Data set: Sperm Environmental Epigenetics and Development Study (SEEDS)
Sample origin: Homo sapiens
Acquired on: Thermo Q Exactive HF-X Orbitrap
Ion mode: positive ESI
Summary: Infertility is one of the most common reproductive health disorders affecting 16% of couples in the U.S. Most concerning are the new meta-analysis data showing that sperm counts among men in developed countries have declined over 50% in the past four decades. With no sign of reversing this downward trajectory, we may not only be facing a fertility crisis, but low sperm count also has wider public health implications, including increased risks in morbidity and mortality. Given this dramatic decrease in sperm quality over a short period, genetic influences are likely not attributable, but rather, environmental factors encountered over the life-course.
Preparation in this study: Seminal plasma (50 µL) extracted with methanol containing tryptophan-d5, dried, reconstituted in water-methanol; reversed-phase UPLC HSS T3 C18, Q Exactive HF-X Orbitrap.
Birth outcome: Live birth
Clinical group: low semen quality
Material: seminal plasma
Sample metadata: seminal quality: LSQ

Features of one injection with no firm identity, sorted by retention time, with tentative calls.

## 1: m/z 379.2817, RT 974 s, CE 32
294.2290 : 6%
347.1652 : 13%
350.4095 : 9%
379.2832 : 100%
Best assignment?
Composition C21H40NaO4+; not identified further. This ion alone may not settle the call.

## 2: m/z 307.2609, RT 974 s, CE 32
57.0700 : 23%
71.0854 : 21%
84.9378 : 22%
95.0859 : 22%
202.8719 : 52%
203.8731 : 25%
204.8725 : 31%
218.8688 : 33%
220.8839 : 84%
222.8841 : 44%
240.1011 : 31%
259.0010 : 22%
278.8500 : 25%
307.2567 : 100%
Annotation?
Fragments with one fitting formula: 95.0859 C7H11+, 71.0854 C5H11+, 57.0700 C4H9+.

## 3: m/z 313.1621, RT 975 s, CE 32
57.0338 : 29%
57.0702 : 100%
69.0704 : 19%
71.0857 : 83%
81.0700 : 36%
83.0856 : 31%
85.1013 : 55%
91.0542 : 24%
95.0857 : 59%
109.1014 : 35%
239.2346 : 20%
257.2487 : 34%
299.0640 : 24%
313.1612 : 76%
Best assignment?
Fragments with one fitting formula: 109.1014 C8H13+, 95.0857 C7H11+, 91.0542 C7H7+, 85.1013 C6H13+, 83.0856 C6H11+, 81.0700 C6H9+, 71.0857 C5H11+, 69.0704 C5H9+, 57.0702 C4H9+, 57.0338 C3H5O+. Commonly read as 91.0542 (benzyl or tropylium), though other structures fit. The spectrum may be mixed.

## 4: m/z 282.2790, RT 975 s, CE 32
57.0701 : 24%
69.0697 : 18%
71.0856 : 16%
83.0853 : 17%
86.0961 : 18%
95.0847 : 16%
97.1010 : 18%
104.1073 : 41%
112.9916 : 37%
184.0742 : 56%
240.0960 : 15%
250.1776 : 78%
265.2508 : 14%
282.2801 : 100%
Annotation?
Fragments with one fitting formula: 104.1073 C5H14NO+, 97.1010 C7H13+, 86.0961 C5H12N+, 83.0853 C6H11+, 71.0856 C5H11+, 69.0697 C5H9+, 57.0701 C4H9+. Commonly read as 104.1073 (choline), though other structures fit. The spectrum may be mixed.

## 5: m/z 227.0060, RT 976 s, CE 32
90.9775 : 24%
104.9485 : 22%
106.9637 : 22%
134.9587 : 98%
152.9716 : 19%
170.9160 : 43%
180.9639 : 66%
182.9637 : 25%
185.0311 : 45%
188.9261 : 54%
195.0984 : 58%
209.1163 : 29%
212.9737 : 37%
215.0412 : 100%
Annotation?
Probably not a sample metabolite as such: nickel adduct ion, NiC6H12NO3Na+. The spectrum may be mixed.

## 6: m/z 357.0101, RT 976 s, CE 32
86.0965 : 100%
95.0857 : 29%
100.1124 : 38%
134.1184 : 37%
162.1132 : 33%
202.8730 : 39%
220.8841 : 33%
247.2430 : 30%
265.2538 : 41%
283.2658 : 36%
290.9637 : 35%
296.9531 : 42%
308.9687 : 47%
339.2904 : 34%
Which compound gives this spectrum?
Reads as inorganic or metal-containing ion. This scan alone may not settle the call. The spectrum may be mixed.

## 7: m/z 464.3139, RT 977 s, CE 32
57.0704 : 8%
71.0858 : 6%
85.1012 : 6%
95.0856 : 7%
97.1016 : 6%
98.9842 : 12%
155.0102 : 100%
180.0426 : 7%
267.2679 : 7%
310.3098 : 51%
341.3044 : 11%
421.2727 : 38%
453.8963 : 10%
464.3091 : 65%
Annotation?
Ranked ion formulas (unconfirmed): C23H47NO6P+ (score 0.86, explains 75%). If right, neutral C23H46NO6P, [M+H]+. Assuming C23H47NO6P+: assigned ions: 421.2727 C21H42O6P+, 341.3044 C21H41O3+, 310.3098 C20H40NO+, 267.2679 C18H35O+, 180.0426 C5H11NO4P+, 155.0102 C3H8O5P+, 98.9842 H4O4P+, 97.1016 C7H13+, 95.0856 C7H11+, 85.1012 C6H13+, 71.0858 C5H11+, 57.0704 C4H9+.

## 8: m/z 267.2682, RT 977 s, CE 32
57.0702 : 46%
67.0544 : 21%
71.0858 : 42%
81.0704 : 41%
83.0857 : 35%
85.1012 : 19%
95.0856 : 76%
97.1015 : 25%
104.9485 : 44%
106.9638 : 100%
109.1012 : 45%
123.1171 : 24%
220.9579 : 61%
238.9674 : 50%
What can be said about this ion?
Tentative composition C18H35O+. The spectrum may be mixed.
Assigned peaks: 57.0702 C4H9+; 67.0544 C5H7+; 71.0858 C5H11+; 81.0704 C6H9+; 83.0857 C6H11+; 85.1012 C6H13+; 95.0856 C7H11+; 97.1015 C7H13+; 109.1012 C8H13+; 123.1171 C9H15+

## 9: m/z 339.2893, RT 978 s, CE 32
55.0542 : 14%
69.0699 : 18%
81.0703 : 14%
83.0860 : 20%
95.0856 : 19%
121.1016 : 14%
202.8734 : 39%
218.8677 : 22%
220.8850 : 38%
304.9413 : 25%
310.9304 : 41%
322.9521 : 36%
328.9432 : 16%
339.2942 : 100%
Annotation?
Fragments with one fitting formula: 121.1016 C9H13+, 95.0856 C7H11+, 83.0860 C6H11+, 81.0703 C6H9+, 69.0699 C5H9+, 55.0542 C4H7+. The spectrum may be mixed.

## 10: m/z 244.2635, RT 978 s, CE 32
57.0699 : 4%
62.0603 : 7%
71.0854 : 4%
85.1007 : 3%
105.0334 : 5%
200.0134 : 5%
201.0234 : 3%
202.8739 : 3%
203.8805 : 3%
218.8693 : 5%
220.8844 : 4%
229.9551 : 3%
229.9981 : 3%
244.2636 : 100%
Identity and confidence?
C15H34NO+; most likely C15H33NO as [M+H]+. No structure assigned.

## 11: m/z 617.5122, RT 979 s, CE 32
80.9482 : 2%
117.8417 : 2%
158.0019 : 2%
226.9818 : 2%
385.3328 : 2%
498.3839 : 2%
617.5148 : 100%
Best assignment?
Tentative composition C37H70NaO5+. This scan alone may not settle the call.

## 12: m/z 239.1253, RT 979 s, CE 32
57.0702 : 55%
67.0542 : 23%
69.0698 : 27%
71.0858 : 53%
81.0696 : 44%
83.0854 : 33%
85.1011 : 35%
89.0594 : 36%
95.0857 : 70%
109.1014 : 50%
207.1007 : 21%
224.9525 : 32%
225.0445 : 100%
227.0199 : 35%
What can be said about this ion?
Tentative composition C11H20NaO4+. The spectrum may be mixed.
Assigned peaks: 57.0702 C4H9+; 67.0542 C5H7+; 69.0698 C5H9+; 71.0858 C5H11+; 81.0696 C6H9+; 83.0854 C6H11+; 85.1011 C6H13+; 89.0594 C4H9O2+; 95.0857 C7H11+; 109.1014 C8H13+

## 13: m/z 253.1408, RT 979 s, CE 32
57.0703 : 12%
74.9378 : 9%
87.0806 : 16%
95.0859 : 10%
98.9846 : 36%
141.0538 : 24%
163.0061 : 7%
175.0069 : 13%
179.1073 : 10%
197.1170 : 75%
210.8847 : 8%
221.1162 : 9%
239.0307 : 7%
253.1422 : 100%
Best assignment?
Tentative composition C12H22NaO4+. The spectrum may be mixed.
Assigned peaks: 57.0703 C4H9+; 87.0806 C5H11O+; 95.0859 C7H11+; 141.0538 C7H9O3+; 179.1073 C11H15O2+ loss of CH7NaO2; 197.1170 C11H17O3+ loss of CH5NaO; 253.1422 C12H22NaO4+ precursor
Candidates for C12H22O4 [M+Na]+, with the chance of each: Dodecanedioic acid, O=C(O)CCCCCCCCCCC(=O)O: 0.40; something else: 0.60

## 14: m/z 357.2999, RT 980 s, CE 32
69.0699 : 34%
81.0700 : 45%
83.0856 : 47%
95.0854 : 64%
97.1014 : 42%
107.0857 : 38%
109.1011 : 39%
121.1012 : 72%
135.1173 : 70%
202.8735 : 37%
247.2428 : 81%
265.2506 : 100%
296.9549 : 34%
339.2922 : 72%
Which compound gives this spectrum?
Fragments with one fitting formula: 135.1173 C10H15+, 121.1012 C9H13+, 109.1011 C8H13+, 107.0857 C8H11+, 97.1014 C7H13+, 95.0854 C7H11+, 83.0856 C6H11+, 81.0700 C6H9+, 69.0699 C5H9+. The spectrum may be mixed.

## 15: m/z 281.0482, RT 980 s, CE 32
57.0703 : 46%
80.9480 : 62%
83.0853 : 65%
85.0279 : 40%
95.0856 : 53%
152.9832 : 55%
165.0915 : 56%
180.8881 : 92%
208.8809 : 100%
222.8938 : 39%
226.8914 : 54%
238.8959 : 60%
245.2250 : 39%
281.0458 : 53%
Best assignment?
Reads as inorganic or metal-containing ion. This scan alone may not settle the call. The spectrum may be mixed.

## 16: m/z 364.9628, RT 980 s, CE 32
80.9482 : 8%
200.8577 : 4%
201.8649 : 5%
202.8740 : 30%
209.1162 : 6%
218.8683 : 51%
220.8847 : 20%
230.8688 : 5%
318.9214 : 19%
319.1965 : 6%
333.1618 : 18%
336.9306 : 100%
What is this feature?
Reads as inorganic or metal-containing ion. The spectrum may be mixed.

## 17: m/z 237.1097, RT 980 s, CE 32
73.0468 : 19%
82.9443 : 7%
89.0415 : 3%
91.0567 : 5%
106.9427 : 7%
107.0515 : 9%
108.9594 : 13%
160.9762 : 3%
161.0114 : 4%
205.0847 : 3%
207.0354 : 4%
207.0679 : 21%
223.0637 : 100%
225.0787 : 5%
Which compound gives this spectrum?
Reads as siloxane background ion. The spectrum may be mixed.

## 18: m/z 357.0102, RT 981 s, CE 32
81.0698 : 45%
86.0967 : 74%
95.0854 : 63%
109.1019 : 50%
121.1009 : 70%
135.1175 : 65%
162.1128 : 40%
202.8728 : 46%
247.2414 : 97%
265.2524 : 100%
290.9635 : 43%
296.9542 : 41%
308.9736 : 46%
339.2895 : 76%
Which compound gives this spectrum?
Reads as inorganic or metal-containing ion. This scan alone may not settle the call. The spectrum may be mixed.

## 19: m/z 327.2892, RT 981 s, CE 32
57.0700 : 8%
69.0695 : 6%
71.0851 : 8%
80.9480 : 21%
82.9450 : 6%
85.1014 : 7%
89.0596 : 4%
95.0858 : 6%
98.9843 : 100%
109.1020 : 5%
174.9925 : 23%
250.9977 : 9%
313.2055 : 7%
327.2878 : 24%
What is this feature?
Composition C20H39O3+; not identified further. This scan alone may not settle the call. Much of the strong signal is not assigned to this ion. The spectrum may be mixed.

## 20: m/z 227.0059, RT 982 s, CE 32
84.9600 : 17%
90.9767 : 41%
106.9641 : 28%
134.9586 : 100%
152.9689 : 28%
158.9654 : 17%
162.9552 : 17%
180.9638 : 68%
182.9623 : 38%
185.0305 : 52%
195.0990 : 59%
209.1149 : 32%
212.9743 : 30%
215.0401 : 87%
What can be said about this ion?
Probably not a sample metabolite as such: nickel adduct ion, NiC6H12NO3Na+. The spectrum may be mixed.

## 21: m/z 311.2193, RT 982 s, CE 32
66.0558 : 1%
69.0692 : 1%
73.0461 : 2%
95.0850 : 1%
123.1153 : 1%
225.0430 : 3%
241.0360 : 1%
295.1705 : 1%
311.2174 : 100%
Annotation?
Reads as siloxane background ion. This scan alone may not settle the call.

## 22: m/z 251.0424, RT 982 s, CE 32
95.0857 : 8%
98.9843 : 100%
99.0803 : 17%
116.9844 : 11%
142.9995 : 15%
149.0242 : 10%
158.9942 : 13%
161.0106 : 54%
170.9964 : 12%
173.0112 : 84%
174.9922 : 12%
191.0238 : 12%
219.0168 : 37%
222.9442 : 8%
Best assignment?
Reads as metal adduct ion. The spectrum may be mixed.

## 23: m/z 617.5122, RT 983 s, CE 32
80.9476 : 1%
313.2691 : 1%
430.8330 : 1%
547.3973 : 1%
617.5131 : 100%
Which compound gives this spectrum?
Tentative composition C37H70NaO5+. This scan alone may not settle the call.

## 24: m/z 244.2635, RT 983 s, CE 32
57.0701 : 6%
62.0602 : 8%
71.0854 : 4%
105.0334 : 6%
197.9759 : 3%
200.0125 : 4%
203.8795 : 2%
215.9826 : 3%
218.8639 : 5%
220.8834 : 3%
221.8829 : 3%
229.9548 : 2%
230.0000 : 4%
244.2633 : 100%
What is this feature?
C15H34NO+; most likely C15H33NO as [M+H]+. No structure assigned.

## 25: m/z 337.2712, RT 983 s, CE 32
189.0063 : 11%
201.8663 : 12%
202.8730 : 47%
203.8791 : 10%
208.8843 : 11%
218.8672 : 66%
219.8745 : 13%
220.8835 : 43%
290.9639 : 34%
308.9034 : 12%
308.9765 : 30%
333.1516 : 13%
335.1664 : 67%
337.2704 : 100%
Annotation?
No annotation. The spectrum may be mixed.

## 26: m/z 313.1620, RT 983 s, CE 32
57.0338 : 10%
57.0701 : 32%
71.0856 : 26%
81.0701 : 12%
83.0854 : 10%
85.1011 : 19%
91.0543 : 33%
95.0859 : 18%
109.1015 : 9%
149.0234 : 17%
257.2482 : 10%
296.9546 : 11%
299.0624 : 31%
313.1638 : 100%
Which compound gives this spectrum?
Fragments with one fitting formula: 109.1015 C8H13+, 95.0859 C7H11+, 91.0543 C7H7+, 85.1011 C6H13+, 83.0854 C6H11+, 81.0701 C6H9+, 71.0856 C5H11+, 57.0701 C4H9+, 57.0338 C3H5O+. Commonly read as 91.0543 (benzyl or tropylium), though other structures fit. The spectrum may be mixed.

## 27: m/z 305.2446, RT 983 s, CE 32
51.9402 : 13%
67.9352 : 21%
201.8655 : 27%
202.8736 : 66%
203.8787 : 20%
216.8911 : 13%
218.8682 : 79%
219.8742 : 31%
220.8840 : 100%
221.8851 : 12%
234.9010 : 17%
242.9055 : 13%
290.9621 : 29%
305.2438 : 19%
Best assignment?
Composition C18H34NaO2+; not identified further. This ion alone may not settle the call. Much of the strong signal is not assigned to this ion. The spectrum may be mixed.

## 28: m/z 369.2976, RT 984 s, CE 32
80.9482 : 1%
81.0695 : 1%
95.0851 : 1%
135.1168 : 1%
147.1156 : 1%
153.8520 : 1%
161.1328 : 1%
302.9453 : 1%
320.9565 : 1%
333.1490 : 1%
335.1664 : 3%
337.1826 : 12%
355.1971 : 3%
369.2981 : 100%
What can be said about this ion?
Fragments with one fitting formula: 161.1328 C12H17+, 135.1168 C10H15+, 95.0851 C7H11+, 81.0695 C6H9+.

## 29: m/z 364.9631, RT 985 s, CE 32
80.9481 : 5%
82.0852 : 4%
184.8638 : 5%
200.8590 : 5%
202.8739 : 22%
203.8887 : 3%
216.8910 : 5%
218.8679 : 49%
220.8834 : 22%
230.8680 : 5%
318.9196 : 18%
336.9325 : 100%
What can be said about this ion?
Reads as inorganic or metal-containing ion.
